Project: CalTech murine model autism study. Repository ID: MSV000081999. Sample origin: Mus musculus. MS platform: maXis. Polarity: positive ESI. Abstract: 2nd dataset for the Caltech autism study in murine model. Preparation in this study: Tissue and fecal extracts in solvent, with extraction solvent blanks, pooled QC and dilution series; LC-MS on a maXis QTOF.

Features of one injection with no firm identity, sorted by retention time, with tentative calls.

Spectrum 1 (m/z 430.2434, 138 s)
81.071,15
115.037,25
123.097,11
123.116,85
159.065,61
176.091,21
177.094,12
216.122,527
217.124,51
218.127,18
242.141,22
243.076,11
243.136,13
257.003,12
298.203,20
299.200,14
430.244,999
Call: [M+H]+ of C21H35NO8, probably COC(=O)CCC(=O)OCCN1C(C)(C)CC(OC(=O)CCC(=O)OC)CC1(C)C.
Ranked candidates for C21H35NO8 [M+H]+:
- COC(=O)CCC(=O)OCCN1C(C)(C)CC(OC(=O)CCC(=O)OC)CC1(C)C, p=0.75
- other, p=0.25
Peak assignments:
- 123.116 C9H15+
- 159.065 C7H11O4+ from *CCOC(=O)CCC(=O)OC
- 176.091 C7H14NO4+
- 216.122 C10H18NO4+
- 430.244 C21H36NO8+ precursor

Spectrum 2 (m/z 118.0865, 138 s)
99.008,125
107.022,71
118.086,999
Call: Tentative composition C5H12NO2+. A better scan would help confirm this.

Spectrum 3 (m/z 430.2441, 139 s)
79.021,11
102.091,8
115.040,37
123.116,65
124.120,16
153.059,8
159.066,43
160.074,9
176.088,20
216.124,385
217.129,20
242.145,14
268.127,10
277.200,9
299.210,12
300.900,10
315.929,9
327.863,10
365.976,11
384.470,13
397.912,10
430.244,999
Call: Tentative composition C21H36NO8+. A better scan would help confirm this.

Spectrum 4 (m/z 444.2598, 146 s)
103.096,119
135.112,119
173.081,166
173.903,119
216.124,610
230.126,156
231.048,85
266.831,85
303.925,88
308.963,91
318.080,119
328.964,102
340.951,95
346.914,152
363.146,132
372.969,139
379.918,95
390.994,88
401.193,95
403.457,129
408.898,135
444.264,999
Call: Not annotated.

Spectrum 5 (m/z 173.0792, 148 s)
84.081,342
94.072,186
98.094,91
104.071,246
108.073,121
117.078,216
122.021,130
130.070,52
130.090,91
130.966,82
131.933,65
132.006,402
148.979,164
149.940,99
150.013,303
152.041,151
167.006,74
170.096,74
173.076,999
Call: Unassigned.

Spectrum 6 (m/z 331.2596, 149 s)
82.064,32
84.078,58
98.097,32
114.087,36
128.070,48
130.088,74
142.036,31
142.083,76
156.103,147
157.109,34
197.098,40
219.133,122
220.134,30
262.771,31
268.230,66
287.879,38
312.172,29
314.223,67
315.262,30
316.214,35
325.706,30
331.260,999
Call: Tentative composition C17H35N2O4+. A better scan would help confirm this.

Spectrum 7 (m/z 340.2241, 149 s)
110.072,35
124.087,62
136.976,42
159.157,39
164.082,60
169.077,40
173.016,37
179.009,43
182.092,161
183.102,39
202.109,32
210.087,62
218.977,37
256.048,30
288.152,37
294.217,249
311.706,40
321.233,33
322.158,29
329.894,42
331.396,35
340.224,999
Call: Ion C17H30N3O4+, likely [M+H]+ of C17H29N3O4; structure open. Class: Carboxylic acids and derivatives. A better scan would help confirm this.
Ranked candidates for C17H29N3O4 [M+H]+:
- CCCCCCCCOC(=O)CCNC(Cc1cnc[nH]1)C(=O)O (in silico), p=0.16
- other, p=0.84
Peak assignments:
- 110.072 C5H8N3+
- 124.087 C6H10N3+
- 164.082 C8H10N3O+
- 182.092 C8H12N3O2+
- 183.102 C10H15O3+
- 210.087 C9H12N3O3+
- 294.217 C16H28N3O2+
- 340.224 C17H30N3O4+ precursor

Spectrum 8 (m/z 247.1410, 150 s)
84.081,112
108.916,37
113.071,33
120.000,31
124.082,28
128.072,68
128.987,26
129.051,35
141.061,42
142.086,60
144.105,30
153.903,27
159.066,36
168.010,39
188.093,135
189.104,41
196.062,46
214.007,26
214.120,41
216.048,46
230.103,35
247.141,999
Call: Ion formula C9H19N4O4+; adduct and structure open. A better scan would help confirm this.

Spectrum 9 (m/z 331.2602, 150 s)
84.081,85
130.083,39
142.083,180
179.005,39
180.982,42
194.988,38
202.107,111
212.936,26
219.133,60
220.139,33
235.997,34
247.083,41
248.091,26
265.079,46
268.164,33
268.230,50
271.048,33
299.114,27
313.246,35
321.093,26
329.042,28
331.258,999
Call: Ion formula C17H35N2O4+; adduct and structure open. A better scan would help confirm this.

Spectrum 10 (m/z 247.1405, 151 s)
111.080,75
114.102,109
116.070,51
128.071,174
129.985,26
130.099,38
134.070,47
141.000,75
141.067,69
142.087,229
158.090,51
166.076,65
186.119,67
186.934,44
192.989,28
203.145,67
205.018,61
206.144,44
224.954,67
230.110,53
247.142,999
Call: No annotation.

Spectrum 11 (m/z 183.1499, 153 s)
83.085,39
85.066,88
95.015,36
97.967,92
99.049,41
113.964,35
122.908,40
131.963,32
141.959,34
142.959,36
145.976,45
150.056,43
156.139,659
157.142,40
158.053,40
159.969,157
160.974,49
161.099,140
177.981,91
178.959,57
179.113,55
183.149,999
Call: Ion formula C10H19N2O+; adduct and structure open. A better scan would help confirm this.

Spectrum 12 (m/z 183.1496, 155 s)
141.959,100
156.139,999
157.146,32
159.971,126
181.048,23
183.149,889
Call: Ion C10H19N2O+, likely [M+H]+ of C10H18N2O; structure open.
Peak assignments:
- 156.139 C9H18NO+
- 183.149 C10H19N2O+ precursor

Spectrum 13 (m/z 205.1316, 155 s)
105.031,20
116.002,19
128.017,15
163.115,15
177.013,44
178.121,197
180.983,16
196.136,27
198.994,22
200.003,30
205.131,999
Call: Ion formula C10H18N2NaO+; adduct and structure open. A better scan would help confirm this.
Peak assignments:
- 105.031 C5H6NaO+
- 178.121 C9H17NNaO+
- 205.131 C10H18N2NaO+ precursor

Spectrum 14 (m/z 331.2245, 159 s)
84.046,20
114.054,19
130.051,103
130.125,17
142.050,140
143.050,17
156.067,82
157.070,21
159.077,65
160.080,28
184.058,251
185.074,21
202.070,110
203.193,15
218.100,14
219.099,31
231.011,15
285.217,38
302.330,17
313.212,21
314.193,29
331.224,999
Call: Ion C16H31N2O5+, likely [M+H]+ of C16H30N2O5; structure open. Class: Carboxylic acids and derivatives.
Ranked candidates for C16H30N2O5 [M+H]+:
- CCCCC(CC)COC(=O)CCNC(CCC(N)=O)C(=O)O (in silico), p=0.10
- CCCCCCCCOC(=O)CCNC(CCC(N)=O)C(=O)O (in silico), p=0.03
- other, p=0.87
Peak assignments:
- 114.054 C5H8NO2+
- 130.051 C5H8NO3+
- 142.050 C6H8NO3+
- 159.077 C6H11N2O3+
- 202.070 C8H12NO5+
- 219.099 C8H15N2O5+
- 285.217 C15H29N2O3+
- 313.212 C16H29N2O4+
- 331.224 C16H31N2O5+ precursor

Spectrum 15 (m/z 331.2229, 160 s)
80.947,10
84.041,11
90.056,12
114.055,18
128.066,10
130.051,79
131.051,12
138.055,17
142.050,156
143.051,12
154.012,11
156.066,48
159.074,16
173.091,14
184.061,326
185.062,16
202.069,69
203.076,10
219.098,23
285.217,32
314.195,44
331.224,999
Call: Ion C16H31N2O5+, likely [M+H]+ of C16H30N2O5; structure open.

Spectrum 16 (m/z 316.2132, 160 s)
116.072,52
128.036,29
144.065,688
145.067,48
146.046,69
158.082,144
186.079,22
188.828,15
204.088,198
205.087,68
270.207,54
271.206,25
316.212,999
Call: Ion C16H30NO5+, likely [M+H]+ of C16H29NO5; structure open. A better scan would help confirm this.
Peak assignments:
- 144.065 C6H10NO3+
- 158.082 C7H12NO3+
- 204.088 C8H14NO5+
- 270.207 C15H28NO3+
- 316.212 C16H30NO5+ precursor

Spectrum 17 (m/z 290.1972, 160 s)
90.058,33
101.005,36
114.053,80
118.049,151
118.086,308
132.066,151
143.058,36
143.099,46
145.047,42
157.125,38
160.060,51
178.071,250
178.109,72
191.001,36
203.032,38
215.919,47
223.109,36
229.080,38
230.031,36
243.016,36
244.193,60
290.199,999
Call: Neutral losses: CH2O2 to 244.193.

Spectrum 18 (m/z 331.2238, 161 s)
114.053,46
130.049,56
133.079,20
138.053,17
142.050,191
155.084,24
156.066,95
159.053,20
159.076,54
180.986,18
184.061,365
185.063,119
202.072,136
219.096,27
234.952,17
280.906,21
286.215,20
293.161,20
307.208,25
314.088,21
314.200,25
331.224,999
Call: Ion C16H31N2O5+, likely [M+H]+ of C16H30N2O5; structure open. Class: Carboxylic acids and derivatives.
Ranked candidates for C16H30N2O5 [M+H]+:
- CCCCC(CC)COC(=O)CCNC(CCC(N)=O)C(=O)O (in silico), p=0.10
- CCCCCCCCOC(=O)CCNC(CCC(N)=O)C(=O)O (in silico), p=0.03
- other, p=0.87
Peak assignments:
- 114.053 C5H8NO2+
- 130.049 C5H8NO3+
- 142.050 C6H8NO3+
- 155.084 C12H11+
- 156.066 C7H10NO3+
- 159.076 C6H11N2O3+
- 202.072 C8H12NO5+
- 219.096 C8H15N2O5+
- 331.224 C16H31N2O5+ precursor

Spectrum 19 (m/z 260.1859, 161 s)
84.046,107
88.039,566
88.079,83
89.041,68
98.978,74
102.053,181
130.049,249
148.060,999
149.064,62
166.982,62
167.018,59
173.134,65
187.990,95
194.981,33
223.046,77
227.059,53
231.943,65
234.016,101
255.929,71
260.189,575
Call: Candidate ion formulas, none certain: C13H26NO4+ 0.17. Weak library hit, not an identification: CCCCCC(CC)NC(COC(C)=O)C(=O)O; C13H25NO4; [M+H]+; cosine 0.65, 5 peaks.

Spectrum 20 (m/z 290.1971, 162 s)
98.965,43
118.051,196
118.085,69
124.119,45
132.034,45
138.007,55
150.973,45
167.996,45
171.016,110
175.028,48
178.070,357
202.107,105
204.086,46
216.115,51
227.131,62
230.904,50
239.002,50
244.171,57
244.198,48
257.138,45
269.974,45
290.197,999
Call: Ion formula C14H28NO5+; adduct and structure open. A better scan would help confirm this.

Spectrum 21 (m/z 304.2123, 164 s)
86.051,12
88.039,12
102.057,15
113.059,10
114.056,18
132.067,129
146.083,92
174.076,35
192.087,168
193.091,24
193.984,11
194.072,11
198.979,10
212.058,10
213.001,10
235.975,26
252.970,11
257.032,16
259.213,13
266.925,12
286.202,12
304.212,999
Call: Not annotated.

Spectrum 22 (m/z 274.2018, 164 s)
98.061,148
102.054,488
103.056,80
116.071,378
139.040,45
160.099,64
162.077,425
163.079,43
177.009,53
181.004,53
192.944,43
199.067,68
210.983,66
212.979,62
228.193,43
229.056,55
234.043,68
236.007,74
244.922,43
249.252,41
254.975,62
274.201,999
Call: Ion C14H28NO4+, likely [M+H]+ of C14H27NO4; structure open. Class: Carboxylic acids and derivatives. A better scan would help confirm this.
Peak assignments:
- 98.061 C5H8NO+
- 102.054 C4H8NO2+
- 116.071 C5H10NO2+
- 162.077 C6H12NO4+
- 274.201 C14H28NO4+ precursor
